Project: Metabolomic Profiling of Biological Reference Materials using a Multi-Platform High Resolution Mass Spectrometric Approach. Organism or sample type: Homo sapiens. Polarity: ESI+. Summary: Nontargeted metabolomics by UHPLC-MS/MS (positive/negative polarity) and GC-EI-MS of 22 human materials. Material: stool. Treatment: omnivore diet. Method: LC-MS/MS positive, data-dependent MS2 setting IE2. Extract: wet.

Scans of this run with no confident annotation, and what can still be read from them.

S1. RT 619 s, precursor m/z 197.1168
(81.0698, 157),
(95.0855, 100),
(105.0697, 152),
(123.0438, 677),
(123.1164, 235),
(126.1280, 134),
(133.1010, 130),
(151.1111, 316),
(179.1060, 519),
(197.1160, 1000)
[M+H]+ of C11H16O3; best candidate, uncertain: Loliolide, CC1(C)CC(O)CC2(C)OC(=O)C=C12. Class: Benzofurans.
Chance of each structure for C11H16O3 [M+H]+: Loliolide, CC1(C)CC(O)CC2(C)OC(=O)C=C12 0.50 | none of these 0.50
Annotated peaks: 81.0698 = C6H9+ | 95.0855 = C7H11+ | 105.0697 = C8H9+ loss of C3H8O3 | 123.0438 = C7H7O2+ loss of C4H10O | 123.1164 = C9H15+ loss of C2H2O3 | 133.1010 = C10H13+ loss of CH2O2 + H2O | 151.1111 = C10H15O+ loss of CH2O2 | 179.1060 = C11H15O2+ loss of H2O | 197.1160 = C11H17O3+ (precursor)

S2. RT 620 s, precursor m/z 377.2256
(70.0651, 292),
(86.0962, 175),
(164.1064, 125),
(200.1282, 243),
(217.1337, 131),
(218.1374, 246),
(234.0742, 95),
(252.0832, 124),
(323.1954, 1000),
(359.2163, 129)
Mass differences fit H2O to 359.2163. Fragments with one fitting formula: 164.1064 C10H14NO+, 86.0962 C5H12N+, 70.0651 C4H8N+.

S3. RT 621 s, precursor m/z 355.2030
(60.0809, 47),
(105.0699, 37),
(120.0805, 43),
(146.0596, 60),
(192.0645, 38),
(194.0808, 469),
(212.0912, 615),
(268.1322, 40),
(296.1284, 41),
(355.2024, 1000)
Fragments with one fitting formula: 120.0805 C8H10N+, 105.0699 C8H9+, 60.0809 C3H10N+.

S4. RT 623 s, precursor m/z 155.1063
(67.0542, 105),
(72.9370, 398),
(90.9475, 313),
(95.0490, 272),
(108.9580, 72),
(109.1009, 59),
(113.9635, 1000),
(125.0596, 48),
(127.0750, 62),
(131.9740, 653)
C9H15O2+; most likely C9H14O2 as [M+H]+. No structure assigned. Some main peaks are unassigned, so the spectrum may be mixed.

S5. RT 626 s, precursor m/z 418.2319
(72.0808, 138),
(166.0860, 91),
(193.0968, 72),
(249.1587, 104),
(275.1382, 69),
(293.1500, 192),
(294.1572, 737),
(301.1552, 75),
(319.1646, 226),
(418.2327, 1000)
Fragments with one fitting formula: 72.0808 C4H10N+. Candidate ion formulas, none certain: C22H32N3O5+ 0.27.

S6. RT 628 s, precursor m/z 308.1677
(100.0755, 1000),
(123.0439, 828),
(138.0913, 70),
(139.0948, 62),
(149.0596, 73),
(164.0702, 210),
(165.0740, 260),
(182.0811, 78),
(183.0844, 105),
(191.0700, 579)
Ion formula C16H23N2O4+; adduct and structure open. The selected precursor is its M+1 isotope peak.

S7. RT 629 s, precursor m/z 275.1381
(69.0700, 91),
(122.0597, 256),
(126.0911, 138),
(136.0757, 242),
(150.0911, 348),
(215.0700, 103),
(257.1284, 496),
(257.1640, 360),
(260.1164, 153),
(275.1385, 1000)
Mass differences fit H2O to 257.1284. Fragments with one fitting formula: 150.0911 C9H12NO+, 136.0757 C8H10NO+, 126.0911 C7H12NO+, 122.0597 C7H8NO+, 69.0700 C5H9+.

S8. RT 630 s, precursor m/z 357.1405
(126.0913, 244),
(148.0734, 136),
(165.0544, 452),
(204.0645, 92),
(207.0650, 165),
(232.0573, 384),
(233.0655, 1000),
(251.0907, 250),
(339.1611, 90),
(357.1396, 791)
Best ion formula, uncertain: C17H22N2NaO5+. Another ion of the same compound would help confirm this.
Annotated peaks: 126.0913 = C7H12NO+ | 148.0734 = C7H11NNaO+ | 165.0544 = C9H9O3+ | 204.0645 = C11H10NO3+ | 207.0650 = C11H11O4+ | 232.0573 = C10H11NNaO4+ | 233.0655 = C10H12NNaO4+• | 251.0907 = C13H15O5+ | 357.1396 = C17H22N2NaO5+ (precursor)

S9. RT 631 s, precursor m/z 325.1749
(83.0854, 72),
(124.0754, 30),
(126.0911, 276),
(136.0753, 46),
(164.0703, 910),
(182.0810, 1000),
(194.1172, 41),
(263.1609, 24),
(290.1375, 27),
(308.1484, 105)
Ion formula C16H25N2O5+; adduct and structure open. A better scan would help confirm this.
Annotated peaks: 83.0854 = C6H11+ | 126.0911 = C7H12NO+ | 136.0753 = C8H10NO+ | 164.0703 = C9H10NO2+ | 182.0810 = C9H12NO3+ | 194.1172 = C11H16NO2+ | 308.1484 = C16H22NO5+ loss of NH3

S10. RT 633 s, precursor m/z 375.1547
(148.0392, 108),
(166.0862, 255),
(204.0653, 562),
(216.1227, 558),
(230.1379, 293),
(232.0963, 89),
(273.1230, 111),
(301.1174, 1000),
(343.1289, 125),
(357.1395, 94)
C19H23N2O6+; most likely C19H22N2O6 as [M+H]+. No structure assigned.
Annotated peaks: 148.0392 = C8H6NO2+ | 166.0862 = C9H12NO2+ | 204.0653 = C11H10NO3+ | 216.1227 = C10H18NO4+ | 232.0963 = C13H14NO3+ | 273.1230 = C15H17N2O3+ | 301.1174 = C16H17N2O4+ loss of C3H6O2 | 343.1289 = C18H19N2O5+ loss of CH4O

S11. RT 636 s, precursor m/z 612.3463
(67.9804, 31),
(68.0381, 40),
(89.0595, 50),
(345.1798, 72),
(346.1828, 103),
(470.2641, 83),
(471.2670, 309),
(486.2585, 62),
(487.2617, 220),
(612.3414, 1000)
Best ion formula, uncertain: C33H47N4O7+. The selected precursor is its M+1 isotope peak.

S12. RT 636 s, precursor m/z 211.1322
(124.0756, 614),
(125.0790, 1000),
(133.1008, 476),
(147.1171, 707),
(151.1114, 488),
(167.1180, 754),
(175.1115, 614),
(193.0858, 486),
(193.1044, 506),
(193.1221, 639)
Ion formula C12H19O3+; adduct and structure open.
Annotated peaks: 133.1008 = C10H13+ loss of C2H6O3 | 147.1171 = C11H15+ loss of CH2O2 + H2O | 151.1114 = C10H15O+ loss of C2H4O2 | 175.1115 = C12H15O+ loss of 2 H2O | 193.1221 = C12H17O2+ loss of H2O

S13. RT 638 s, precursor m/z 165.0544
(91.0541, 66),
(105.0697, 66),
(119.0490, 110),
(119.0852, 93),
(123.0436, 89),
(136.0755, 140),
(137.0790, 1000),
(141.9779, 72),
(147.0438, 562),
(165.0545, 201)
Ion formula C9H9O3+; adduct and structure open.

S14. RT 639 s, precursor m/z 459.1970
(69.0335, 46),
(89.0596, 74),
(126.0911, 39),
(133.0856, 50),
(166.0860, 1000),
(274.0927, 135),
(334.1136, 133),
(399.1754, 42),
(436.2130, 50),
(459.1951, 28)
Fragments with one fitting formula: 133.0856 C6H13O3+, 89.0596 C4H9O2+. Candidate ion formulas, none certain: C20H31N2O10+ 0.14.

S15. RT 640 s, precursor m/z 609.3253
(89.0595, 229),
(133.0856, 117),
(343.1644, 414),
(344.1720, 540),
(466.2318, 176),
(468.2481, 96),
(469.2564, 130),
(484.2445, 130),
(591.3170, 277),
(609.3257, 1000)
Fragments with one fitting formula: 133.0856 C6H13O3+, 89.0595 C4H9O2+.

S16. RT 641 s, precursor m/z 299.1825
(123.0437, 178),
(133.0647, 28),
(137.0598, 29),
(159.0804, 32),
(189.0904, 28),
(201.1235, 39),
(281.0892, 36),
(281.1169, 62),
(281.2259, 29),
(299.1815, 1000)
Not annotated.

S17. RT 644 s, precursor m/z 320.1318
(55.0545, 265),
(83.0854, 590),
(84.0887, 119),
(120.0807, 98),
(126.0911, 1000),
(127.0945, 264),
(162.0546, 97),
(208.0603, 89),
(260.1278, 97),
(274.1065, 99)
Fragments with one fitting formula: 126.0911 C7H12NO+, 120.0807 C8H10N+, 83.0854 C6H11+, 55.0545 C4H7+. Candidate ion formulas, none certain: C17H22NO3S+ 0.16.

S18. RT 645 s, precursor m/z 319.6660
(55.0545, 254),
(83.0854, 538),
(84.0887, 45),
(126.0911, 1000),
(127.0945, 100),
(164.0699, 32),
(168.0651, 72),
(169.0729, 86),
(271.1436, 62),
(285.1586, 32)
Fragments with one fitting formula: 83.0854 C6H11+, 55.0545 C4H7+.

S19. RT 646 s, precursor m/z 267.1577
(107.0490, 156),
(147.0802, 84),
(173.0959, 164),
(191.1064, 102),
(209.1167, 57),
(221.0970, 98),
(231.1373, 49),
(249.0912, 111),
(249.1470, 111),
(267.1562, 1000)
Mass differences fit H2O to 249.1470, 2 H2O to 231.1373. Fragments with one fitting formula: 107.0490 C7H7O+.

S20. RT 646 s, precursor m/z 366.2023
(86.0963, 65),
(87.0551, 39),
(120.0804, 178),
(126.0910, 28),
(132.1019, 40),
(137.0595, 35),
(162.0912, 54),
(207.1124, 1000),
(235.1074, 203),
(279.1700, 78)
C18H28N3O5+; most likely C18H27N3O5 as [M+H]+. No structure assigned. Class: Polypeptides.
Chance of each structure for C18H27N3O5 [M+H]+: Ser-Phe-Leu, CC(C)CC(NC(=O)C(Cc1ccccc1)NC(=O)C(N)CO)C(=O)O 0.20 | Ser-Phe-Ile, CCC(C)C(NC(=O)C(Cc1ccccc1)NC(=O)C(N)CO)C(=O)O 0.14 | none of these 0.66
Annotated peaks: 86.0963 = C5H12N+ | 120.0804 = C8H10N+ | 162.0912 = C10H12NO+ | 207.1124 = C11H15N2O2+ | 235.1074 = C12H15N2O3+ | 279.1700 = C15H23N2O3+ loss of C3H5NO2

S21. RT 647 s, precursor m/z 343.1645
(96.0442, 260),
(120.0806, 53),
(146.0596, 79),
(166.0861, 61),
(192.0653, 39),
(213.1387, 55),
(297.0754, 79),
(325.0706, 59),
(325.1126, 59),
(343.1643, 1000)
Fragments with one fitting formula: 166.0861 C9H12NO2+, 120.0806 C8H10N+, 96.0442 C5H6NO+.

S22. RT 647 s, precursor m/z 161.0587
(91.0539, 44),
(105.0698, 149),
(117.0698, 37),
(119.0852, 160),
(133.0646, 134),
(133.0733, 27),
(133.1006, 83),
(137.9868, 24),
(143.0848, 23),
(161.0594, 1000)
Ion formula C10H9O2+; adduct and structure open.

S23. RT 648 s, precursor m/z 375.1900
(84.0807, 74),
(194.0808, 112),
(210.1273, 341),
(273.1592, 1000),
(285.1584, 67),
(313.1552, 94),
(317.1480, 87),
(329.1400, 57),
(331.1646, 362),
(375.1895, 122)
Best ion formula, uncertain: C20H27N2O5+.
Annotated peaks: 84.0807 = C5H10N+ | 194.0808 = C10H12NO3+ | 210.1273 = C15H16N+ | 273.1592 = C16H21N2O2+ | 285.1584 = C17H21N2O2+ loss of C3H6O3 | 313.1552 = C18H21N2O3+ loss of C2H6O2 | 317.1480 = C17H21N2O4+ loss of C3H6O | 331.1646 = C18H23N2O4+ loss of C2H4O | 375.1895 = C20H27N2O5+ (precursor)

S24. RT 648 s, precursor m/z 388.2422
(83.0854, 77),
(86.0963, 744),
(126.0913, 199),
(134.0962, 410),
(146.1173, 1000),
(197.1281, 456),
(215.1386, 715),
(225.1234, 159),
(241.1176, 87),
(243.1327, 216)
Fragments with one fitting formula: 146.1173 C7H16NO2+, 134.0962 C9H12N+, 126.0913 C7H12NO+, 86.0963 C5H12N+, 83.0854 C6H11+.

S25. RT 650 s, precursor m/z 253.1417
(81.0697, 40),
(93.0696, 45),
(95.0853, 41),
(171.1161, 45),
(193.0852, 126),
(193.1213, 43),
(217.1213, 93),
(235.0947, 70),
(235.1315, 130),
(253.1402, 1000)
Mass differences fit H2O to 235.1315, 2 H2O to 217.1213, C2H4O2 to 193.1213. Fragments with one fitting formula: 95.0853 C7H11+, 93.0696 C7H9+, 81.0697 C6H9+.

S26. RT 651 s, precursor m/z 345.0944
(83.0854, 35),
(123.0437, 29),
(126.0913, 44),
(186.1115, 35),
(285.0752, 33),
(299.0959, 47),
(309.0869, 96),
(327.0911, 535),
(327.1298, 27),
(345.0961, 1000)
Fragments with one fitting formula: 126.0913 C7H12NO+, 123.0437 C7H7O2+, 83.0854 C6H11+.

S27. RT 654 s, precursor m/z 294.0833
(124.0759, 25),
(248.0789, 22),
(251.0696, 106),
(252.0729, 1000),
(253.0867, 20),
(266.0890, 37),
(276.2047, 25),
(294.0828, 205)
Mass differences fit C2H2O to 252.0729.

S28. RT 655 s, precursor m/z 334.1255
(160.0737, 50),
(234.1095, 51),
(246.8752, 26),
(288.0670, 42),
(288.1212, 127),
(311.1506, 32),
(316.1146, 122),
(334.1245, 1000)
Ion formula C15H21NNaO6+; adduct and structure open.

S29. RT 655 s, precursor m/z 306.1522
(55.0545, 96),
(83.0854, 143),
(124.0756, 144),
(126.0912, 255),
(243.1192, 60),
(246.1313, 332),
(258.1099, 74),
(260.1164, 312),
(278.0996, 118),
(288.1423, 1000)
Mass differences fit H2O to 288.1423, C2H4O2 to 246.1313. Fragments with one fitting formula: 126.0912 C7H12NO+, 124.0756 C7H10NO+, 83.0854 C6H11+, 55.0545 C4H7+.

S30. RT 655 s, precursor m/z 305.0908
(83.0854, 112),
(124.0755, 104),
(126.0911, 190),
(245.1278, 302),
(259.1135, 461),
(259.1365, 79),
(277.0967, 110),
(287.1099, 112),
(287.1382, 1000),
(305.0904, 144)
Mass differences fit CO to 277.0967. Fragments with one fitting formula: 126.0911 C7H12NO+, 124.0755 C7H10NO+, 83.0854 C6H11+.

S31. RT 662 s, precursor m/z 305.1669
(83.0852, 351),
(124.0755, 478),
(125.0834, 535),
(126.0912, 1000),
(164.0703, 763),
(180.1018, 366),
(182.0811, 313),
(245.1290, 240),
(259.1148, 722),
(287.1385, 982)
Fragments with one fitting formula: 126.0912 C7H12NO+, 124.0755 C7H10NO+, 83.0852 C6H11+.

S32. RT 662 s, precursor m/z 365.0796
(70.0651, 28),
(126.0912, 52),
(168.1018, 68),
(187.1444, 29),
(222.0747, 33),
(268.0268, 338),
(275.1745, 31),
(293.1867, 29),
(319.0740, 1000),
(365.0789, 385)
Mass differences fit CH2O2 to 319.0740. Candidate ion formulas, none certain: C16H17N2O6S+ 0.84. Top candidate: [M+H]+ of C16H16N2O6S. Assuming C16H17N2O6S+: assigned ions: 319.0740 C15H15N2O4S+, 268.0268 C11H10NO5S+, 126.0912 C7H12NO+.

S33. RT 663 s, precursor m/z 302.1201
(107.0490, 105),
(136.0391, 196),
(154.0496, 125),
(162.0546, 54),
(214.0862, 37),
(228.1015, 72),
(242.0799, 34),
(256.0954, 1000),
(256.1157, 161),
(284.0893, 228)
Mass differences fit CH2O2 to 256.1157. Fragments with one fitting formula: 107.0490 C7H7O+.

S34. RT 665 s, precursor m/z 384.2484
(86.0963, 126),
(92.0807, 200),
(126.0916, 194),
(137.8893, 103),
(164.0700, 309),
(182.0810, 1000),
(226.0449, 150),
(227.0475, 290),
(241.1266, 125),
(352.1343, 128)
Fragments with one fitting formula: 126.0916 C7H12NO+, 86.0963 C5H12N+. Candidate ion formulas, none certain: C19H34N3O5+ 0.23.
